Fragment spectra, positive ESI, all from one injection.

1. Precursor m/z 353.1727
137.059 [100] (C8H9O2+)
160.991 [42]
179.001 [31]
175.112 [30] (C12H15O+)
133.065 [22] (C9H9O+)
138.064 [18]
159.039 [18]
123.043 [11]
161.995 [11]
197.013 [11]
ID: [M+Na]+ of C20H26O4; a weak lead is dihydroguaiaretic acid, COc1cc(CC(C)C(C)Cc2ccc(O)c(OC)c2)ccc1O or something close to it. Eluted at 264 s.
Chance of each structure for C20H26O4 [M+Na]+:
  dihydroguaiaretic acid, COc1cc(CC(C)C(C)Cc2ccc(O)c(OC)c2)ccc1O 0.38
  COc1cc(C(c2ccc(O)c(OC)c2)C(C)C(C)C)ccc1O 0.04
  something else 0.58

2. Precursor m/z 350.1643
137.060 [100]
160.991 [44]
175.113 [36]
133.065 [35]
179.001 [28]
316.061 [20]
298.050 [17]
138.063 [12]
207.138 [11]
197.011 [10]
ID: By mass alone: 137.060 C8H9O2+, 133.065 C9H9O+. Eluted at 264 s.

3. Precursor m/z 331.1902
137.060 [100] (C8H9O2+ (piece *Cc1ccc(O)c(OC)c1))
133.066 [18]
175.112 [15] (C12H15O+)
138.064 [11]
105.070 [7] (C8H9+)
147.117 [5] (C11H15+)
122.036 [5]
157.102 [3]
107.049 [3]
147.080 [3]
ID: Likely dihydroguaiaretic acid, COc1cc(CC(C)C(C)Cc2ccc(O)c(OC)c2)ccc1O (C20H26O4, [M+H]+). Class: Dibenzylbutane lignans. Eluted at 265 s.
Chance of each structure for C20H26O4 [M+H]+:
  dihydroguaiaretic acid, COc1cc(CC(C)C(C)Cc2ccc(O)c(OC)c2)ccc1O 0.73
  something else 0.27

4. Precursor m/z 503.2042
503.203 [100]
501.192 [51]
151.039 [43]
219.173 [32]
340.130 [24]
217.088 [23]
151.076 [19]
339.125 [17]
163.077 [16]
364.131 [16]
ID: By mass alone: 151.076 C9H11O2+, 151.039 C8H7O3+. Eluted at 309 s.

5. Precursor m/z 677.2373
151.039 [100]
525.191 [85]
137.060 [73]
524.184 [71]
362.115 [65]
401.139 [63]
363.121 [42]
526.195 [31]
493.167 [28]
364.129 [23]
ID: By mass alone: 137.060 C8H9O2+. Eluted at 263 s.

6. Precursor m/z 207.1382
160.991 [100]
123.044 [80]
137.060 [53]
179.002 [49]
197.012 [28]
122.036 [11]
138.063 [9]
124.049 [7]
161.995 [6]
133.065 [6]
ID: By mass alone: 137.060 C8H9O2+, 133.065 C9H9O+, 123.044 C7H7O2+. Eluted at 265 s.

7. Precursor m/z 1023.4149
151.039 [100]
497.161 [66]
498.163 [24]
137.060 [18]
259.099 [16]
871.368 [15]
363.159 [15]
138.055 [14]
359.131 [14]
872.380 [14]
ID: By mass alone: 138.055 C7H8NO2+, 137.060 C8H9O2+. Eluted at 276 s.

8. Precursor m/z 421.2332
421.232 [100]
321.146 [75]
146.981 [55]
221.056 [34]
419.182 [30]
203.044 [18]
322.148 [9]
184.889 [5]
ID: C18H39NaO7P+; most likely C18H39O7P as [M+Na]+. No structure assigned. Eluted at 310 s.
